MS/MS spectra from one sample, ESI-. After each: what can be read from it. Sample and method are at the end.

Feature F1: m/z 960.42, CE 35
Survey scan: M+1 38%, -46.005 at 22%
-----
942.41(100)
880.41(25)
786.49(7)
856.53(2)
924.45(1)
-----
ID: Ion formula probably C44H58N13O10S-. (p = 0.72). Retention 42.2 min.

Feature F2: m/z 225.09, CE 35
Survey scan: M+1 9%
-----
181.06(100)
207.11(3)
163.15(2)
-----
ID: Ion formula probably C10H13N2O4-. (p = 0.63). Retention 27.9 min.

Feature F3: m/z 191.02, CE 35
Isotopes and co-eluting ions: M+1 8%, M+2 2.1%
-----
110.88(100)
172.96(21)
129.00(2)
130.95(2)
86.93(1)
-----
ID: Likely inorganic or metal-containing ion. (p = 0.65). Retention 18.8 min.

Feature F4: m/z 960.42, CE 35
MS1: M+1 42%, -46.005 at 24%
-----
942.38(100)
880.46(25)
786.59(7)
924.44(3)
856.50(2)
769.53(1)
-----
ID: Ion formula probably C44H58N13O10S-. This scan alone may not settle the call. (p = 0.70). Retention 42.2 min.

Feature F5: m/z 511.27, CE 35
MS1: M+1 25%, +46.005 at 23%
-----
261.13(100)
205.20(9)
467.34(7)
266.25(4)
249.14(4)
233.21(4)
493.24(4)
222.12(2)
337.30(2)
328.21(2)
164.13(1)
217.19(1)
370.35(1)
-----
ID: [M-H]- of C26H36N6O5; probably Angiotensin I/II (5-8), CCC(C)C(N)C(=O)NC(Cc1cnc[nH]1)C(=O)N1CCCC1C(=O)NC(Cc1ccccc1)C(=O)O or a near isomer. (p = 0.72). Retention 35.3 min.
Candidates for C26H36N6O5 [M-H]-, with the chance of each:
Angiotensin I/II (5-8), CCC(C)C(N)C(=O)NC(Cc1cnc[nH]1)C(=O)N1CCCC1C(=O)NC(Cc1ccccc1)C(=O)O, p=0.72
something else, p=0.28

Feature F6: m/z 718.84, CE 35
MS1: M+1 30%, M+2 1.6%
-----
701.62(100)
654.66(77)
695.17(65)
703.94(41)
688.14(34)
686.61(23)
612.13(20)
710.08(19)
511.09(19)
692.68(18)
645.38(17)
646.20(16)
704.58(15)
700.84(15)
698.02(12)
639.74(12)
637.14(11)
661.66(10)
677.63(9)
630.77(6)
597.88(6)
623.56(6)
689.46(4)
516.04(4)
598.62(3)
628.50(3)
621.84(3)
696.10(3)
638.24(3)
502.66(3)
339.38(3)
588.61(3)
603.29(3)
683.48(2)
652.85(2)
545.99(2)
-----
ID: Likely multiply charged ion. This ion alone may not settle the call. (p = 0.90). Retention 41.5 min.

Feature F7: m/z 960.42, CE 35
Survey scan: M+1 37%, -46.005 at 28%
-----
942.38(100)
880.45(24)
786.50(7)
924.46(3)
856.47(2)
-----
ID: Ion formula probably C44H58N13O10S-. This scan alone may not settle the call. (p = 0.70). Retention 42.2 min.

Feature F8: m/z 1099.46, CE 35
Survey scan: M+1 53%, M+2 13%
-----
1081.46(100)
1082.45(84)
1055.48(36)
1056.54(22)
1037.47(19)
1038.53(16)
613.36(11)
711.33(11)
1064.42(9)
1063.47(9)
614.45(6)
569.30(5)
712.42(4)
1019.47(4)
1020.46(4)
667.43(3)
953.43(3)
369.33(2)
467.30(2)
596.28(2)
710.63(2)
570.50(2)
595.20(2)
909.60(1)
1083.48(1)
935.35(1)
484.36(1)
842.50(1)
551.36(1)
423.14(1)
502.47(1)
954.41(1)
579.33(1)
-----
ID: Ion formula probably C53H67N10O14S-. (p = 0.57). Retention 33.2 min.
Candidates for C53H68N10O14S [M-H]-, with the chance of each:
CSCCC(NC(=O)C(Cc1ccccc1)NC(C)=O)C(=O)NC(CC(=O)O)C(=O)NC(Cc1ccc(O)cc1)C(=O)NC(Cc1c[nH]c2ccccc12)C(=O)NC(CCC(=O)O)C(=O)NCC(=O)NC(CC(C)C)C(N)=O, p=0.20
something else, p=0.80

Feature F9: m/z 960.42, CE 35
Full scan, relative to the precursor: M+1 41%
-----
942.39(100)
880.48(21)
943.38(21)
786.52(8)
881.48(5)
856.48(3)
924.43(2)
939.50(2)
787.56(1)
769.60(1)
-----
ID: Ion formula probably C44H58N13O10S-. This scan alone may not settle the call. (p = 0.70). Retention 42.4 min.
Candidates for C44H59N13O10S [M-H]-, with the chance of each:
CSCCC(N)C(=O)NC(CCC(=O)O)C(=O)NC(Cc1cnc[nH]1)C(=O)NC(Cc1ccccc1)C(=O)NC(CCCN=C(N)N)C(=O)NC(Cc1c[nH]c2ccccc12)C(=O)NCC(=O)O, p=0.33
something else, p=0.67

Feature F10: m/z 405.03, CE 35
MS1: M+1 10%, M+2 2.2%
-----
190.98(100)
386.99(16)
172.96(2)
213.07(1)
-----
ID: Likely inorganic or metal-containing ion. (p = 0.65). Retention 18.8 min.

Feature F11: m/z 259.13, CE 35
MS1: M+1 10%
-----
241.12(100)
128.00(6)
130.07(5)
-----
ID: Ion formula probably C11H19N2O5-. (p = 0.78). Retention 28.3 min.
Candidates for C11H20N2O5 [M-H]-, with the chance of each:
Glu-Leu, CC(C)CC(NC(=O)C(N)CCC(=O)O)C(=O)O, p=0.09
Leu-Glu, CC(C)CC(N)C(=O)NC(CCC(=O)O)C(=O)O, p=0.05
something else, p=0.86

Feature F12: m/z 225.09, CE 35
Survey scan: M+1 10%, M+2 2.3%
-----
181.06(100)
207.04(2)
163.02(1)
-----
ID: Ion formula probably C10H13N2O4-. (p = 0.89). Retention 27.9 min.

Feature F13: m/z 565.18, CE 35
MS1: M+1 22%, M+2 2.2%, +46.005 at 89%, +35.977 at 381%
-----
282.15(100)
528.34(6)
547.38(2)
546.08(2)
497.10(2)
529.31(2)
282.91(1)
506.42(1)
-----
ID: Tentatively Guanosine, Nc1nc2c(ncn2C2OC(CO)C(O)C2O)c(=O)[nH]1 or a related isomer (C10H13N5O5, [2M-H]-). This ion alone may not settle the call. (p = 0.63). Retention 19.8 min.

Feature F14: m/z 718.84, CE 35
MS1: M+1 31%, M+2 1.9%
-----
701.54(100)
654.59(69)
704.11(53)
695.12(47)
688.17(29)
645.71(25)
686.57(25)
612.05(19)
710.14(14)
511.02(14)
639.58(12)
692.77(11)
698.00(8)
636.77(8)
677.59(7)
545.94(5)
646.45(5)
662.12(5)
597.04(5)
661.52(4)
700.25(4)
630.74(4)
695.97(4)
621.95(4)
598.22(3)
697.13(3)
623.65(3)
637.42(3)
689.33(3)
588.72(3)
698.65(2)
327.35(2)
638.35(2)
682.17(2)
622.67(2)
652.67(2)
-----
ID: Likely multiply charged ion. This ion alone may not settle the call. (p = 0.90). Retention 41.5 min.

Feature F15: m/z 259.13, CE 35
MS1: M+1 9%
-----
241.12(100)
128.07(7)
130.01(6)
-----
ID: Ion formula probably C11H19N2O5-. This scan alone may not settle the call. Retention 28.2 min.

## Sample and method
Listed for the study as a whole: food metagenome, blank sample
Acquired on: LTQ-FT (Thermo Fisher Scientific)
Sample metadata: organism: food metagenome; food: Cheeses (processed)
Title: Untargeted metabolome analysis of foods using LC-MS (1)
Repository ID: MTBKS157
